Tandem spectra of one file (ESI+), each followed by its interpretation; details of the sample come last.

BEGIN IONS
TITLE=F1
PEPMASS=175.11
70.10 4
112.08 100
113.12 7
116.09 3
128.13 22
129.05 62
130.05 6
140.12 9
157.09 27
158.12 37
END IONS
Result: Tentative composition C7H15N2O3+. This spectrum alone may not be enough to confirm it. Elutes at 6.9 min. Energy setting: 35.

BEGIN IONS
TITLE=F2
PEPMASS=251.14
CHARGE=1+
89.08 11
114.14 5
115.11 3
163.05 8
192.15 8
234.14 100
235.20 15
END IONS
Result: Tentative composition C13H19N2O3+. This spectrum alone may not be enough to confirm it. Estimated probability 0.82. The spectrum may be mixed. Elutes at 14.7 min. Energy setting: 35.

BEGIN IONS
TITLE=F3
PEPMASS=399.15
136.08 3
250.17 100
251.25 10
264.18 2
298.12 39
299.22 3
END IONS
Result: Tentative composition C15H23N6O5S+. This spectrum alone may not be enough to confirm it. Elutes at 5.8 min. Energy setting: 35.

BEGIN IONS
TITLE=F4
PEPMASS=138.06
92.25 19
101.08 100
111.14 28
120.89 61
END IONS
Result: Tentative composition C7H8NO2+. This spectrum alone may not be enough to confirm it. Elutes at 6.8 min. Energy setting: 35.

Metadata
Organism listed for the study: Solanum melongena
Mass spectrometer: LTQ-FT (Thermo Fisher Scientific)
Sample metadata: organism: Solanum melongena; tissue: fruit; cultivar: Senryounigou
Title: Comparison of metabolites among eggplant fruit tissues
Accession: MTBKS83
